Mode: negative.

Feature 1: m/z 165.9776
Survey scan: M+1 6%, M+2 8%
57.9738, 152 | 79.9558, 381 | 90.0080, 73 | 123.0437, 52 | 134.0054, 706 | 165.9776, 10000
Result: Likely 2-Mercaptobenzothiazole, Sc1nc2ccccc2s1 (C7H5NS2, [M-H]-). Class: Benzothiazoles. Estimated probability 0.76. Observed at 2.4 min. CE 35.
Chance of each structure for C7H5NS2 [M-H]-: 2-Mercaptobenzothiazole, Sc1nc2ccccc2s1, p=76%; 1,2-benzodithiol-3-imine, N=c1ssc2ccccc12, p=6%; not listed, p=18%
Fragment ions: 165.9776 C7H4NS2- precursor; 134.0054 C7H4NS-

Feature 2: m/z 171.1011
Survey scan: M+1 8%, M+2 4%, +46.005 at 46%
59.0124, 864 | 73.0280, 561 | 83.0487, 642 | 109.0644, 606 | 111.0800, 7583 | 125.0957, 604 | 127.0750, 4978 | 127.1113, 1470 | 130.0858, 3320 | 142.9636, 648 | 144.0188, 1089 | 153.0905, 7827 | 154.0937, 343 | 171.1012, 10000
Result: Best ion formula, uncertain: C9H15O3-. Estimated probability 0.84. Observed at 2.4 min. CE 35.
Fragment ions: 171.1012 C9H15O3- precursor; 127.1113 C8H15O-; 127.0750 C7H11O2-; 125.0957 C8H13O-; 111.0800 C7H11O-; 109.0644 C7H9O-; 83.0487 C5H7O-; 73.0280 C3H5O2-; 59.0124 C2H3O2-

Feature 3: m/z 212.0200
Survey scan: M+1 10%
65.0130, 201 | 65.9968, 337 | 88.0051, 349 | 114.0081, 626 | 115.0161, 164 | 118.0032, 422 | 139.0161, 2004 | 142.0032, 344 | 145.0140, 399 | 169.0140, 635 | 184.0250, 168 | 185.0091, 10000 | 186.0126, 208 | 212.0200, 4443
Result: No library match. Ranked ion formulas (unconfirmed): C8H6NO6- 0.96. The first would be C8H7NO6 as [M-H]-. Under C8H6NO6-: fragments: 185.0091 C7H5O6-, 169.0140 C7H5O5-. Losses from the precursor: HCN to 185.0091. Observed at 2.5 min. CE 35.

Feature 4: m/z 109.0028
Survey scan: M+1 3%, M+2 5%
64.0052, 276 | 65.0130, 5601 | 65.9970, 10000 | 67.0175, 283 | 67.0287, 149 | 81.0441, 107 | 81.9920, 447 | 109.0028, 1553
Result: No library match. Formula: undetermined. Losses from the precursor: HNCO to 65.9970, CO2 to 65.0130. Observed at 2.3 min. CE 35.

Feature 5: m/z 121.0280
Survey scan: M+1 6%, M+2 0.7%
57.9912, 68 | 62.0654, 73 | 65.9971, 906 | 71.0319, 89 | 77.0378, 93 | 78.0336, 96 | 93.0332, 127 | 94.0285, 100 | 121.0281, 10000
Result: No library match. Formula: undetermined. Losses from the precursor: CO to 93.0332, CO2 to 77.0378. Observed at 2.5 min. CE 35.

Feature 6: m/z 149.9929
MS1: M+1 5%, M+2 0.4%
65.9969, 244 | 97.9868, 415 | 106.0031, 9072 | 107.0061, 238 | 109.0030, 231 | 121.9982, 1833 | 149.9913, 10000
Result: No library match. Formula: undetermined. Losses from the precursor: CO to 121.9982, CO2 to 106.0031. Observed at 2.4 min. CE 35.

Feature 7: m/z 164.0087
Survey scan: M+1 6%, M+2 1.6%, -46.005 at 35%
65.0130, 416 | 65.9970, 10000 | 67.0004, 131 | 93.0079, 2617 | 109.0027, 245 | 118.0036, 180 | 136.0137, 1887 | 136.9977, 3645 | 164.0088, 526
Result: Probably not a sample metabolite as such: magnesium adduct ion, MgC5H4N2O3-. Estimated probability 0.56. Observed at 2.5 min. CE 35.

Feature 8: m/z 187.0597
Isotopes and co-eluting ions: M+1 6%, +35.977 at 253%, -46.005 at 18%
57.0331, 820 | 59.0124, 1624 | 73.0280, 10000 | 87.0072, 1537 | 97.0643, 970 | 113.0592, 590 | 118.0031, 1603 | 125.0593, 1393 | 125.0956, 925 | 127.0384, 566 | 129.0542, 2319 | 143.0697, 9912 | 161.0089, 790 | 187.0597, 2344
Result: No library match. Formula: undetermined. Losses from the precursor: CO2 to 143.0697. Low-mass fragments fit 87.0072 C3H3O3-, 73.0280 C3H5O2-, 59.0124 C2H3O2-, 57.0331 C3H5O-. Observed at 2.2 min. CE 35.

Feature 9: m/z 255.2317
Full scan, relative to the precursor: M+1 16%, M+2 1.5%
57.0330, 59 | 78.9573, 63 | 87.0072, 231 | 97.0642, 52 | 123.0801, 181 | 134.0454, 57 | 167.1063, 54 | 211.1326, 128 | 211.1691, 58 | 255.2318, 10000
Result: C16H31O2-; most likely C16H32O2 as [M-H]-. No structure assigned. Observed at 2.4 min. CE 35.

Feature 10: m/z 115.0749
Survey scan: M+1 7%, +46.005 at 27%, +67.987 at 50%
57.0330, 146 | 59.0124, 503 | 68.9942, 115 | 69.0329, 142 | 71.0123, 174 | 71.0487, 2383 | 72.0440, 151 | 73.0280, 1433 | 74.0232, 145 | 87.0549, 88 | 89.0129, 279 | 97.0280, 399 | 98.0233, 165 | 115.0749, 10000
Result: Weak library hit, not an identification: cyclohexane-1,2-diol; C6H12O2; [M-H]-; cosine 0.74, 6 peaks. Ranked ion formulas (unconfirmed): C6H11O2- 0.70. The first would be C6H12O2 as [M-H]-. Under C6H11O2-: assigned ions: 73.0280 C3H5O2-, 71.0487 C4H7O-, 71.0123 C3H3O2-, 69.0329 C4H5O-, 59.0124 C2H3O2-, 57.0330 C3H5O-. Losses from the precursor: C3H6 to 73.0280, C4H8 to 59.0124. Observed at 2.2 min. CE 35.

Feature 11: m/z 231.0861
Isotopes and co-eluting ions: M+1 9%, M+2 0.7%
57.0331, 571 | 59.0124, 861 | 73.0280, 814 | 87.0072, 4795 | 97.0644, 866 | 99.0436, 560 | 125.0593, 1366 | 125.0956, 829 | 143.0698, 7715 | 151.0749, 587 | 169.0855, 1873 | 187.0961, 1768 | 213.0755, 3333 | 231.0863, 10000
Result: Best ion formula, uncertain: C10H15O6-. This spectrum alone may not be enough to confirm it. Estimated probability 0.57. Observed at 2.4 min. CE 35.
Fragment ions: 231.0863 C10H15O6- precursor; 213.0755 C10H13O5-; 187.0961 C9H15O4-; 169.0855 C9H13O3-; 151.0749 C9H11O2-; 143.0698 C7H11O3-; 125.0956 C8H13O-; 125.0593 C7H9O2-; 99.0436 C5H7O2-; 97.0644 C6H9O-; 87.0072 C3H3O3-; 73.0280 C3H5O2-; 59.0124 C2H3O2-; 57.0331 C3H5O-

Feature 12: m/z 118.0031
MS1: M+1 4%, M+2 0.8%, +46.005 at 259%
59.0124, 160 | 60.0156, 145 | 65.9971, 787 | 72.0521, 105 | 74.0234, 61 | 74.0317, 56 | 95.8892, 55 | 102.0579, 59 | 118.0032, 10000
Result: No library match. Formula: undetermined. Observed at 2.5 min. CE 35.

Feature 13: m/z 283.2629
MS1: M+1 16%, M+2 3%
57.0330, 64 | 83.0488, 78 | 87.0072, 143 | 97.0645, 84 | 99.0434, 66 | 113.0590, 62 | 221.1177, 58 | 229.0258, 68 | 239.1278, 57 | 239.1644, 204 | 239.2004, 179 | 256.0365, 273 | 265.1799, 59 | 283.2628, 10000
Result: Best ion formula, uncertain: C18H35O2-. This spectrum alone may not be enough to confirm it. Observed at 2.3 min. CE 35.

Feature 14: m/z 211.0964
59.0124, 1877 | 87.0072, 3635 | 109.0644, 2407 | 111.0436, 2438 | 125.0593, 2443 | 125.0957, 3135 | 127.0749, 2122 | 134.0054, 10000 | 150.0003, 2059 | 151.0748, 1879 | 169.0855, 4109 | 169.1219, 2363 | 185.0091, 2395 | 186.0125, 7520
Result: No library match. Formula: undetermined. Losses from the precursor: C2H2O to 169.0855, C3H2O3 to 125.0957. Low-mass fragments fit 87.0072 C3H3O3-, 59.0124 C2H3O2-. The spectrum may be mixed. Observed at 2.3 min. CE 35.

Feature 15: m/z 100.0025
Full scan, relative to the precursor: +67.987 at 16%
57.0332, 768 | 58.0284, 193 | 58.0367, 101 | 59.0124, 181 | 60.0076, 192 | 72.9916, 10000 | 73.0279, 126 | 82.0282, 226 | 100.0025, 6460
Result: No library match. Ranked ion formulas (unconfirmed): C3H2NO3- 0.55. The first would be C3H3NO3 as [M-H]-. Losses from the precursor: HCN to 72.9916. Low-mass fragments fit 72.9916 C2HO3-. Observed at 2.3 min. CE 35.
